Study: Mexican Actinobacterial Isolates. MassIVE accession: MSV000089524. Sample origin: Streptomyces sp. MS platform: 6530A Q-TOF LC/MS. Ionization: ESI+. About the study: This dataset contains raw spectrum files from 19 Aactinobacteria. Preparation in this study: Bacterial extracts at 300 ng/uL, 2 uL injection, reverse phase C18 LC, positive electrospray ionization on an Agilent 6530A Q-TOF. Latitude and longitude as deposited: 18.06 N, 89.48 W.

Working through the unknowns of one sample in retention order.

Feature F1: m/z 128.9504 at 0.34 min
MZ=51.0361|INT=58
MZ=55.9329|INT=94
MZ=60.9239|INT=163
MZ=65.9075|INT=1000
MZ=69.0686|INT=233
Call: Best ion formula, uncertain: C2H3Cl2O2+. Much of the strong signal is not assigned to this ion.

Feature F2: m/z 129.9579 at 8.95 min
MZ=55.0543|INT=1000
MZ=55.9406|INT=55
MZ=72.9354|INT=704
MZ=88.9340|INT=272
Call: Reads as inorganic or metal-containing ion.

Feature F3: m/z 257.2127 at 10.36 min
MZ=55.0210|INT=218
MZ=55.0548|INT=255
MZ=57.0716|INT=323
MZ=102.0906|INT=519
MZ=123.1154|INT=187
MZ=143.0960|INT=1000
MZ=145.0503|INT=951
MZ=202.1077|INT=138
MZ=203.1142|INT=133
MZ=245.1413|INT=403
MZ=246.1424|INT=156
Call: Small ions: 57.0716 C4H9+, 55.0548 C4H7+.

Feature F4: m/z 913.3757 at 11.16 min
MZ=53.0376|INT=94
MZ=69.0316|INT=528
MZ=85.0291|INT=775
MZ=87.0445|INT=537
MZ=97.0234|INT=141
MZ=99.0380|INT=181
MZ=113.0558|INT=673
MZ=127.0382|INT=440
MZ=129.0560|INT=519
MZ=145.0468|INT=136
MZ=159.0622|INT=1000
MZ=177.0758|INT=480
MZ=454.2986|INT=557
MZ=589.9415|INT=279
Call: Small ions: 87.0445 C4H7O2+, 85.0291 C4H5O2+.

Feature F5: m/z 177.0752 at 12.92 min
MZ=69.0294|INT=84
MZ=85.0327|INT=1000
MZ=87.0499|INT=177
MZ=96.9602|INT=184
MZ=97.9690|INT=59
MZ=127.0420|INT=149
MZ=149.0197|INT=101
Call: Ion C7H13O5+, likely [M+H]+ of C7H12O5; structure open. Much of the strong signal is not assigned to this ion.

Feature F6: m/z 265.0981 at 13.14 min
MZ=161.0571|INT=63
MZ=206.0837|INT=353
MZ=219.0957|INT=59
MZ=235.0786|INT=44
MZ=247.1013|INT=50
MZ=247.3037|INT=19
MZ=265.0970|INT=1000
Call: Candidate ion formulas, none certain: C15H18ClO2+ (51% of fragment height).

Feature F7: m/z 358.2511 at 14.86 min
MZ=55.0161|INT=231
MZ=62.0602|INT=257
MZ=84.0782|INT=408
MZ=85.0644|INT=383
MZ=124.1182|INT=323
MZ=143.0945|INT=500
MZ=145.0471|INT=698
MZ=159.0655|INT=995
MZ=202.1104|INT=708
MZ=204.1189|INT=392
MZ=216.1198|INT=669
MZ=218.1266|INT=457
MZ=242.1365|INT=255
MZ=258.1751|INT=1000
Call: Small ions: 62.0602 C2H8NO+, 55.0161 C3H3O+.

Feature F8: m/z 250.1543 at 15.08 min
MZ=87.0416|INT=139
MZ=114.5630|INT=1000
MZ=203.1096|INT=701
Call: Best ion formula, uncertain: C13H20N3O2+. This ion alone may not settle the call. Much of the strong signal is not assigned to this ion.

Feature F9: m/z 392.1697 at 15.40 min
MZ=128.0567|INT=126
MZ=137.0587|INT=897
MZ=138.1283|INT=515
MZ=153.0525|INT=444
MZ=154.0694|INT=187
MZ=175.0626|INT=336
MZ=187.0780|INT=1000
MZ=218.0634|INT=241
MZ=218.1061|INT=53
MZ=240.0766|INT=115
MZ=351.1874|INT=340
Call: Best ion formula, uncertain: C20H26NO7+.
Annotated peaks: m/z 137.0587 C8H9O2+ | m/z 153.0525 C8H9O3+ | m/z 154.0694 C4H12NO5+ | m/z 218.0634 C8H12NO6+

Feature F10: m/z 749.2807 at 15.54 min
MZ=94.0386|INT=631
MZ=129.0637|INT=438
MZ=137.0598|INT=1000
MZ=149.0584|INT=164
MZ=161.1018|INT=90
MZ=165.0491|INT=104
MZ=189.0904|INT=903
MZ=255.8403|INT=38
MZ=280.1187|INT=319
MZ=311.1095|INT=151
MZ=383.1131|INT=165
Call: Tentatively Nortrachelogenin, COc1cc(CC2COC(=O)C2(O)Cc2ccc(O)c(OC)c2)ccc1O or a related isomer (C20H22O7, [2M+H]+). This ion alone may not settle the call.
Annotated peaks: m/z 137.0598 C8H9O2+ | m/z 149.0584 C9H9O2+ | m/z 189.0904 C12H13O2+ | m/z 383.1131 C21H19O7+

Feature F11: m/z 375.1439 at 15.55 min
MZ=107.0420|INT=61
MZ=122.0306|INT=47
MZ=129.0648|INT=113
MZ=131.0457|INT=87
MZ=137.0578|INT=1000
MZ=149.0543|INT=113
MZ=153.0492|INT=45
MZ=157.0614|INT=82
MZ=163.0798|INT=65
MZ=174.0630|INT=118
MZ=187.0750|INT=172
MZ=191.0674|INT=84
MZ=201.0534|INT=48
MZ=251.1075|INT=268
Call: Ion C20H23O7+, likely [M+H]+ of C20H22O7; structure open.
Annotated peaks: m/z 137.0578 C8H9O2+ | m/z 187.0750 C12H11O2+ | m/z 201.0534 C12H9O3+ | m/z 251.1075 C17H15O2+
Candidates for C20H22O7 [M+H]+, with the chance of each: 0.25 Nortrachelogenin, COc1cc(CC2COC(=O)C2(O)Cc2ccc(O)c(OC)c2)ccc1O | 0.75 not listed

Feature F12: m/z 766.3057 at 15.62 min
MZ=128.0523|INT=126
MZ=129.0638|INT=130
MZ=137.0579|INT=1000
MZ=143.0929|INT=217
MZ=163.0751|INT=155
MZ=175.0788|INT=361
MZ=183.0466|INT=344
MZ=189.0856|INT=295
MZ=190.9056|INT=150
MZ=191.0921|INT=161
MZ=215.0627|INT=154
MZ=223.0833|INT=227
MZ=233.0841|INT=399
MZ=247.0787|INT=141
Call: Tentatively Nortrachelogenin, COc1cc(CC2COC(=O)C2(O)Cc2ccc(O)c(OC)c2)ccc1O or a related isomer (C20H22O7, [2M+NH4]+). This ion alone may not settle the call.
Annotated peaks: m/z 137.0579 C8H9O2+ | m/z 163.0751 C10H11O2+ | m/z 191.0921 C8H15O5+ | m/z 247.0787 C10H15O7+

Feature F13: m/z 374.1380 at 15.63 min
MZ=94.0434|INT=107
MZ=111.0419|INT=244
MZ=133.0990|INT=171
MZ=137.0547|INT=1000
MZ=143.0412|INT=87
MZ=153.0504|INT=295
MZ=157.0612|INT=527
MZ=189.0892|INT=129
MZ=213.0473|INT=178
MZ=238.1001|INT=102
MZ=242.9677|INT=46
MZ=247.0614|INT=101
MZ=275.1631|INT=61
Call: Candidate ion formulas, none certain: C15H24N3O6S+ (89% of fragment height).

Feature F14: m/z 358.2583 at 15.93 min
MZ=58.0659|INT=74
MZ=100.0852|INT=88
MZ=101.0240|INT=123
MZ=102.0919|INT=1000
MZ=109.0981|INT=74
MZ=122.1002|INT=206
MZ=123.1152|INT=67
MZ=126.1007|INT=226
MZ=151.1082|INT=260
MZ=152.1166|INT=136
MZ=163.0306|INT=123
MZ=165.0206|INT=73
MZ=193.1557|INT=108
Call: Small ions: 100.0852 C4H10N3+, 58.0659 C3H8N+.

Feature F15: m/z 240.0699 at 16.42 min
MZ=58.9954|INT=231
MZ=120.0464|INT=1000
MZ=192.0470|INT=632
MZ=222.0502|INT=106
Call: Best ion formula, uncertain: C11H14NO3S+.
Annotated peaks: m/z 58.9954 C2H3S+ | m/z 120.0464 C4H10NOS+ | m/z 192.0470 C10H10NOS+ (CH4O2 lost)

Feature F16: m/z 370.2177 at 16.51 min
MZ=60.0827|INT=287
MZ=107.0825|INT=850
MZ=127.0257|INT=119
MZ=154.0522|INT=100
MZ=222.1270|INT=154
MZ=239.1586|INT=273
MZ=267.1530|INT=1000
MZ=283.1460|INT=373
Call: Candidate ion formulas, none certain: C18H32N3O3S+ (88% of fragment height).

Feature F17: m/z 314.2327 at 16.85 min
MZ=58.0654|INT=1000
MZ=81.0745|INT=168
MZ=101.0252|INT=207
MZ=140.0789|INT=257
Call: Small ions: 58.0654 C3H8N+. Candidate ion formulas, none certain: C17H32NO4+ (58% of fragment height).

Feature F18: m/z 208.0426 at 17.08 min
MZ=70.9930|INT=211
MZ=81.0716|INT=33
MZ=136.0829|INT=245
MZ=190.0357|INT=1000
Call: Best ion formula, uncertain: C10H10NO2S+. This ion alone may not settle the call.

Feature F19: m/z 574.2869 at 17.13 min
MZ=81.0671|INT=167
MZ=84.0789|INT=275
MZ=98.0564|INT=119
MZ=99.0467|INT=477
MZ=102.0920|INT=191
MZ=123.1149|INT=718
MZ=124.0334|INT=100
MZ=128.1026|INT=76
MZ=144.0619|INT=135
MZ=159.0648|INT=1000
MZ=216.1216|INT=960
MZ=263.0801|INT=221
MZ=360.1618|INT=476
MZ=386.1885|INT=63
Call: Best ion formula, uncertain: C27H44NO12+.
Annotated peaks: m/z 84.0789 C5H10N+ | m/z 102.0920 C5H12NO+ | m/z 123.1149 C9H15+ | m/z 159.0648 C7H11O4+ | m/z 216.1216 C10H18NO4+

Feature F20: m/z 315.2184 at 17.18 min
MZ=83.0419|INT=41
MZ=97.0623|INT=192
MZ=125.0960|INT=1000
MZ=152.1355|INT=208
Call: Candidate ion formulas, none certain: C18H27N4O+ (64% of fragment height).

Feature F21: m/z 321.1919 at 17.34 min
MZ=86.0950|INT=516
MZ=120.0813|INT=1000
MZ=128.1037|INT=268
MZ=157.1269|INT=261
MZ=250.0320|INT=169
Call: Best ion formula, uncertain: C16H25N4O3+.
Annotated peaks: m/z 86.0950 C5H12N+ | m/z 120.0813 C8H10N+
Candidates for C16H24N4O3 [M+H]+, with the chance of each: 0.11 CCC(C)C(NC(=O)C(Cc1ccccc1)NC(N)=O)C(N)=O (in silico) | 0.89 not listed

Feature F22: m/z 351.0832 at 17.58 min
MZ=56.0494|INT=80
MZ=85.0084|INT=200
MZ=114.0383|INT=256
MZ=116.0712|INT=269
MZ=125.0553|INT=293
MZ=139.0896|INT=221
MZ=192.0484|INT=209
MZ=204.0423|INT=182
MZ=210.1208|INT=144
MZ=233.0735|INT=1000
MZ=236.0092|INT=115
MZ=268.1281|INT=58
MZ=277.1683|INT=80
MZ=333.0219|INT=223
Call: Small ions: 116.0712 C5H10NO2+, 56.0494 C3H6N+.

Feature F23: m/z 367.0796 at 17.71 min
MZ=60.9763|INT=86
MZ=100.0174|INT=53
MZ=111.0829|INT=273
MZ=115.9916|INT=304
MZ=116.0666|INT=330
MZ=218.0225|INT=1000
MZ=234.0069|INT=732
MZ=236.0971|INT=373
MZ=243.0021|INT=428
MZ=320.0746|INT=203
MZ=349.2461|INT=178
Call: Candidate ion formulas, none certain: C16H19N2O4S2+ (80% of fragment height).

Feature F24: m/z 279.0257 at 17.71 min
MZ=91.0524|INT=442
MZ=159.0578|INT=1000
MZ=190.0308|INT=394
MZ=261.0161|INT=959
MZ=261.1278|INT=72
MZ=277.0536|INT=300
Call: Neutral losses: H2O to 261.0161. Candidate ion formulas, none certain: C9H12O8P+ (65% of fragment height); C12H11N2O2S2+ (80% of fragment height). Top candidate: [M+H]+ of C9H11O8P. If C9H12O8P+: main product ions: 261.0161 C9H10O7P+, 91.0524 C7H7+.

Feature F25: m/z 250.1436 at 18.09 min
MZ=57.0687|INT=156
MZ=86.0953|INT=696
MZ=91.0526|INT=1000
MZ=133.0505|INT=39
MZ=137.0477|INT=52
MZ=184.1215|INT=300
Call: Best ion formula, uncertain: C14H20NO3+.
Annotated peaks: m/z 57.0687 C4H9+ | m/z 86.0953 C5H12N+ | m/z 91.0526 C7H7+

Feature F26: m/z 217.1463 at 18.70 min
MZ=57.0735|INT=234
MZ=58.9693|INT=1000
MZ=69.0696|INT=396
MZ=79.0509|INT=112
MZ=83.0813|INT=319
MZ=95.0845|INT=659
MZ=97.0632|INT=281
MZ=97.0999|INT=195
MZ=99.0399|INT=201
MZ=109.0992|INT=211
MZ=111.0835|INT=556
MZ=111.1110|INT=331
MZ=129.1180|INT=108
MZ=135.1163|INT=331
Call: Best ion formula, uncertain: C11H21O4+. This scan alone may not settle the call. Much of the strong signal is not assigned to this ion.

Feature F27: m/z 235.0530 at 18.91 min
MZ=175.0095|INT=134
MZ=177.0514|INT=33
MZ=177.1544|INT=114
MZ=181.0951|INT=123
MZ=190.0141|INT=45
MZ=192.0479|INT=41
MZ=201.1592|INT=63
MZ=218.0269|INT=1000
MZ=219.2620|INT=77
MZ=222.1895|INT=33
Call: Neutral losses: NH3 to 218.0269. Candidate ion formulas, none certain: C11H11N2O2S+ (47% of fragment height). Top candidate: [M+H]+ of C11H10N2O2S. If C11H11N2O2S+: fragments: 218.0269 C11H8NO2S+, 192.0479 C10H10NOS+.

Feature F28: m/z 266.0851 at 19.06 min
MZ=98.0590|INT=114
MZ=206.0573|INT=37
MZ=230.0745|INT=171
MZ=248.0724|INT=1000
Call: Neutral losses: H2O to 248.0724. Candidate ion formulas, none certain: C7H17NNaO8+ (63% of fragment height); C13H16NO3S+ (63% of fragment height). Top candidate: [M+Na]+ of C7H17NO8.

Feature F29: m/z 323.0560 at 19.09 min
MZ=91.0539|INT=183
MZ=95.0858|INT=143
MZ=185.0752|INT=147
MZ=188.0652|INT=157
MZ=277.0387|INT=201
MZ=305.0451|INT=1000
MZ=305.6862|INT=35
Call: Neutral losses: H2O to 305.0451. Candidate ion formulas, none certain: C15H13ClFN2O3+ (94% of fragment height). Top candidate: [M+H]+ of C15H12ClFN2O3. If C15H13ClFN2O3+: fragment formulas: 305.0451 C15H11ClFN2O2+, 277.0387 C13H10ClN2O3+, 185.0752 C13H10F+, 95.0858 C7H11+.
